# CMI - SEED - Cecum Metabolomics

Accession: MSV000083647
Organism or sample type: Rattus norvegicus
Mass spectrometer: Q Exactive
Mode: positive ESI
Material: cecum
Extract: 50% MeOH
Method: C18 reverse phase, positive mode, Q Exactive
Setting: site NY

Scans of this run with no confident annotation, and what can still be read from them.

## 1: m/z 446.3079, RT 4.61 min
75.0265   100 C3H7S+, 92.0528   24 C3H10NS+, 428.2980   22 C27H42NOS+ loss of H2O, 446.3083   10 C27H44NO2S+ (precursor), 337.2528   9 C24H33O+ loss of C3H11NOS, 174.0949   8 C8H16NOS+
227.1788   7 C17H23+, 213.1640   6 C16H21+, 159.1166   5 C12H15+, 161.1324   5 C12H17+, 255.1781   5 C15H27OS+ loss of C12H17NO, 147.1156   5
355.2635   5 C24H35O2+ loss of C3H9NS, 114.9475   4
Best ion formula, uncertain: C27H44NO2S+.
Chance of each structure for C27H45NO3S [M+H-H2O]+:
- CSCCNC(=O)CCC(C)C1CCC2C3C(=O)CC4CC(O)CCC4(C)C3CCC12C (in silico), p=0.14
- not listed, p=0.86

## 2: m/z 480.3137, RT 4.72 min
480.3145   100 C27H46NO4S+ (precursor), 307.2415   78, 75.0266   78 C3H7S+, 335.2364   74 C24H31O+ loss of C3H15NO3S, 325.2517   70 C23H33O+ loss of C4H13NO3S, 95.0856   49 C7H11+
353.2480   46 C24H33O2+ loss of C3H13NO2S, 157.1015   39 C12H13+, 147.1168   30 C11H15+, 159.1163   29 C12H15+, 145.1014   28 C11H13+, 107.0854   26 C8H11+
109.1013   25 C8H13+, 317.2259   25 C24H29+ loss of C3H17NO4S
Ion C27H46NO4S+, likely [M+H]+ of C27H45NO4S; structure open. Likely class: Steroids and steroid derivatives.
Chance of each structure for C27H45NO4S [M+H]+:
- CSCCNC(=O)C=CC(C)C1CCC2C3C(O)C(O)C4CC(O)CCC4(C)C3CCC12C (in silico), p=0.11
- CSCCNC(=O)CC=C(C)C1CCC2C3C(O)CC4CC(O)CCC4(C)C3CC(O)C12C (in silico), p=0.04
- not listed, p=0.85

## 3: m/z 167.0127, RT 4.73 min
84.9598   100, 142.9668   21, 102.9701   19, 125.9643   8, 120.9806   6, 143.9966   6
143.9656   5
Reads as inorganic or metal-containing ion.

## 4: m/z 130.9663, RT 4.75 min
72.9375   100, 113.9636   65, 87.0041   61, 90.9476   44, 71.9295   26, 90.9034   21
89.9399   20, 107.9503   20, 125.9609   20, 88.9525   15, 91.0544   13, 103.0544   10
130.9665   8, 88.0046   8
Reads as inorganic or metal-containing ion.

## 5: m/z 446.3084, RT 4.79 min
75.0265   100 C3H7S+, 446.3071   37 C27H44NO2S+ (precursor), 92.0529   29 C3H10NS+, 337.2533   14 C24H33O+ loss of C3H11NOS, 161.1327   13 C12H17+, 428.2996   11 C27H42NOS+ loss of H2O
405.1727   10, 173.1329   6 C13H17+, 159.1172   5 C12H15+, 387.1609   5, 133.1014   5 C10H13+, 174.0945   4 C8H16NOS+
Best ion formula, uncertain: C27H44NO2S+.
Chance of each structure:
- CSCCNC(=O)CCC(C)C1CCC2C3C(O)C(O)C4CC(O)CCC4(C)C3CCC12C as [M+H-2H2O]+, p=0.17
- CSCCNC(=O)CCC(C)C1CCC2C3C(O)CC4CC(=O)CCC4(C)C3CCC12C as [M+H-H2O]+ (in silico), p=0.06
- not listed, p=0.77

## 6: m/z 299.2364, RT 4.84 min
299.2363   100 C21H31O+ (precursor), 281.2250   46, 159.1170   22 C12H15+ loss of C9H16O, 187.1478   19 C14H19+ loss of C7H12O, 133.1009   19 C10H13+ loss of C11H18O, 95.0854   13 C7H11+
147.1170   13 C11H15+ loss of C10H16O, 119.0855   13 C9H11+ loss of C12H20O, 105.0699   13 C8H9+ loss of C13H22O, 199.1483   13 C15H19+ loss of C6H12O, 145.1018   11 C11H13+ loss of C10H18O, 157.1010   11 C12H13+ loss of C9H18O
85.0649   7 C5H9O+, 185.1329   7 C14H17+ loss of C7H14O
Composition C21H31O+; not identified further. Likely class: Steroids and steroid derivatives.
Chance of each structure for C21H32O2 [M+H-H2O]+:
- 5beta-pregnan-3,20-dione, CC(=O)C1CCC2C3CCC4CC(=O)CCC4(C)C3CCC12C, p=0.21
- CC(=O)C1CCC2C3CC=C4CCCCC4(C)C3C(O)CC12C, p=0.07
- CC(=O)C1CCC2C3CCC4CC=CCC4(C)C3CC(O)C12C (in silico), p=0.03
- not listed, p=0.69

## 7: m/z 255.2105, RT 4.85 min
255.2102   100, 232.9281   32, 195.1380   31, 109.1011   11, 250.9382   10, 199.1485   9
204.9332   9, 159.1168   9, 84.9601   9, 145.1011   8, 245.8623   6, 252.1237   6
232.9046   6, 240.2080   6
Composition C19H27+; not identified further. A better scan would help confirm this.

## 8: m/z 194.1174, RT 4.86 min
194.1174   100 C11H16NO2+ (precursor), 135.0439   60 C8H7O2+ loss of C3H9N, 58.0656   20 C3H8N+ loss of C8H8O2, 111.9682   15, 71.9522   13, 129.9789   7
130.9890   6, 112.9784   6, 112.9666   4, 70.9420   3, 148.9769   3, 107.0487   3 C7H7O+ loss of C4H9NO
136.0473   3, 133.1008   3 C10H13+ loss of CH3NO2
Ion C11H16NO2+, likely [M]+ of C11H16NO2; structure open.
Chance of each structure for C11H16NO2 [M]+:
- (4-carboxyphenyl)methyl-trimethylazanium, C[N+](C)(C)Cc1ccc(C(=O)O)cc1, p=0.48
- (3-carboxyphenyl)methyl-trimethylazanium, C[N+](C)(C)Cc1cccc(C(=O)O)c1, p=0.03
- not listed, p=0.49

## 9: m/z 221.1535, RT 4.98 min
156.9694   100, 161.1326   89 C12H17+ loss of C2H4O2, 138.9588   45, 221.1530   41 C14H21O2+ (precursor), 107.0854   28 C8H11+ loss of C6H10O2, 203.1431   26 C14H19O+ loss of H2O
119.0854   20 C9H11+ loss of C5H10O2, 113.9639   19, 81.0701   16 C6H9+ loss of C8H12O2, 185.1322   16 C14H17+ loss of 2 H2O, 93.0698   14 C7H9+ loss of C7H12O2, 175.1483   14 C13H19+ loss of CH2O2
105.0702   11 C8H9+ loss of C6H12O2, 121.1007   8 C9H13+ loss of C5H8O2
Ion C14H21O2+, likely [M+H]+ of C14H20O2; structure open.
Chance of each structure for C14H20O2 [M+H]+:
- C=C1CCCC2(C)CC3OC(=O)CC3CC12, p=0.10
- not listed, p=0.90

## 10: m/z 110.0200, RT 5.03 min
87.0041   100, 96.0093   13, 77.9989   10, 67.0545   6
Likely magnesium adduct ion: MgC2H4N3O+. A better scan would help confirm this.

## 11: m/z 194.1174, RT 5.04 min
194.1175   100 C11H16NO2+ (precursor), 135.0439   61 C8H7O2+ loss of C3H9N, 58.0656   21 C3H8N+ loss of C8H8O2, 111.9682   19, 71.9521   18, 129.9789   7
112.9782   7, 130.9890   7, 112.9666   5, 148.9767   4, 70.9420   3, 136.0474   3
107.0491   3 C7H7O+ loss of C4H9NO, 130.9664   3
Ion C11H16NO2+, likely [M]+ of C11H16NO2; structure open.
Chance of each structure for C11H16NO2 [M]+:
- (4-carboxyphenyl)methyl-trimethylazanium, C[N+](C)(C)Cc1ccc(C(=O)O)cc1, p=0.48
- (3-carboxyphenyl)methyl-trimethylazanium, C[N+](C)(C)Cc1cccc(C(=O)O)c1, p=0.03
- not listed, p=0.49

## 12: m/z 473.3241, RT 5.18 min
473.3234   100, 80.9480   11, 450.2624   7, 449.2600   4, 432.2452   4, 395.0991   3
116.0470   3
Best ion formula, uncertain: C29H45O5+. A better scan would help confirm this.

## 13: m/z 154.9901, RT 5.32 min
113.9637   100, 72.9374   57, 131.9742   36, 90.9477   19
Reads as inorganic or metal-containing ion.

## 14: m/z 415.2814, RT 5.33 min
415.2809   100 C24H40NaO4+ (precursor), 119.0857   32 C9H11+, 121.1015   4 C9H13+, 145.1216   4 C8H17O2+, 375.2496   4 C21H36NaO4+ loss of C3H4, 149.8079   4
201.0186   3, 65.0191   3
Best ion formula, uncertain: C24H40NaO4+.

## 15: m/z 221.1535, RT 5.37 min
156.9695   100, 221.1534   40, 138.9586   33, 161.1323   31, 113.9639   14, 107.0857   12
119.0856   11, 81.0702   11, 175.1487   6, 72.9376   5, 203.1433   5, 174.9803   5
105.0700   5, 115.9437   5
Composition C14H21O2+; not identified further. A better scan would help confirm this. Some main peaks are unassigned, so the spectrum may be mixed.

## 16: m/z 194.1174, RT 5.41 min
194.1175   100 C11H16NO2+ (precursor), 135.0440   64 C8H7O2+ loss of C3H9N, 111.9684   20, 58.0656   19 C3H8N+ loss of C8H8O2, 71.9521   15, 129.9787   8
130.9893   7, 112.9781   6, 148.9767   5, 112.9669   4, 70.9419   4, 130.9663   3
107.0492   3 C7H7O+ loss of C4H9NO, 136.0475   3
Ion C11H16NO2+, likely [M]+ of C11H16NO2; structure open.
Chance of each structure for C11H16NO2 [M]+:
- (4-carboxyphenyl)methyl-trimethylazanium, C[N+](C)(C)Cc1ccc(C(=O)O)cc1, p=0.53
- not listed, p=0.47

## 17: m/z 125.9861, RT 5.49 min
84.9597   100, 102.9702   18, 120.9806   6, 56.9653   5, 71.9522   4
Likely calcium adduct ion: CaC3H4NO2+.

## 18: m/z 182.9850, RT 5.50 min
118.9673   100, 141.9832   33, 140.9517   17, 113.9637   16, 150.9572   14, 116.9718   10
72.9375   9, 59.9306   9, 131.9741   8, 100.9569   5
Reads as inorganic or metal-containing ion.

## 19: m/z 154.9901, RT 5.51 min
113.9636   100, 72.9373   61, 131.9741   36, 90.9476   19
Reads as inorganic or metal-containing ion.

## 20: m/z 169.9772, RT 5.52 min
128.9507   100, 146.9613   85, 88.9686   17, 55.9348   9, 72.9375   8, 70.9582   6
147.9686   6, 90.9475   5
Reads as inorganic or metal-containing ion.

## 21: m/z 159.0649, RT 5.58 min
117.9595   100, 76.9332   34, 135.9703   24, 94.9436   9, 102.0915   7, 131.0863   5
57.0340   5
Reads as inorganic or metal-containing ion.

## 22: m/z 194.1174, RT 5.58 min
194.1174   100 C11H16NO2+ (precursor), 135.0439   62 C8H7O2+ loss of C3H9N, 58.0656   21 C3H8N+ loss of C8H8O2, 111.9682   19, 71.9521   19, 130.9889   10
129.9791   10, 112.9784   9, 148.9767   5, 112.9669   5, 70.9420   4, 167.0706   4
136.0474   3, 95.0489   3 C6H7O+ loss of C5H9NO
Ion C11H16NO2+, likely [M]+ of C11H16NO2; structure open.
Chance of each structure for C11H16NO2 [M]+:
- (4-carboxyphenyl)methyl-trimethylazanium, C[N+](C)(C)Cc1ccc(C(=O)O)cc1, p=0.48
- (3-carboxyphenyl)methyl-trimethylazanium, C[N+](C)(C)Cc1cccc(C(=O)O)c1, p=0.03
- not listed, p=0.49

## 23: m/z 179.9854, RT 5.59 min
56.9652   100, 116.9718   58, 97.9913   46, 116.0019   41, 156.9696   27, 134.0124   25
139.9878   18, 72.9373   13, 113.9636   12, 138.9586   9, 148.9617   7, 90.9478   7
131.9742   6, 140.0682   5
Reads as inorganic or metal-containing ion.

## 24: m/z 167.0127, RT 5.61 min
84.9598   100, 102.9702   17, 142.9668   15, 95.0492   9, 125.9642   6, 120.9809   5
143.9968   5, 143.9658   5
Reads as inorganic or metal-containing ion.

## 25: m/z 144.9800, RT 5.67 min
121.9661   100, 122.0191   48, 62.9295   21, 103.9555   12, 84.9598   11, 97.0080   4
Reads as inorganic or metal-containing ion.

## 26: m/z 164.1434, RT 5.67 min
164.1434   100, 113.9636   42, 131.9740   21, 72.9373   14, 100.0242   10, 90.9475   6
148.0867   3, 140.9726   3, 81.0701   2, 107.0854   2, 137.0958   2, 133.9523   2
Reads as inorganic or metal-containing ion.

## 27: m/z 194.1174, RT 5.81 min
194.1174   100 C11H16NO2+ (precursor), 135.0439   61 C8H7O2+ loss of C3H9N, 58.0656   21 C3H8N+ loss of C8H8O2, 71.9521   19, 111.9683   17, 130.9888   8
112.9784   8, 129.9790   7, 148.9769   6, 107.0489   4 C7H7O+ loss of C4H9NO, 70.9421   4, 112.9668   4
130.9666   4, 111.9841   3
Ion C11H16NO2+, likely [M]+ of C11H16NO2; structure open.
Chance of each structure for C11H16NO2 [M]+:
- (4-carboxyphenyl)methyl-trimethylazanium, C[N+](C)(C)Cc1ccc(C(=O)O)cc1, p=0.48
- (3-carboxyphenyl)methyl-trimethylazanium, C[N+](C)(C)Cc1cccc(C(=O)O)c1, p=0.03
- not listed, p=0.49

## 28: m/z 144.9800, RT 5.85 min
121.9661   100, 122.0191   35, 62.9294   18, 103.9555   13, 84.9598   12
Reads as inorganic or metal-containing ion.

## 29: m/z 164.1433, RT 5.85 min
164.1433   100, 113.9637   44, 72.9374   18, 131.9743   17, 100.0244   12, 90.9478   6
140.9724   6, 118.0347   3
Reads as inorganic or metal-containing ion. A better scan would help confirm this.
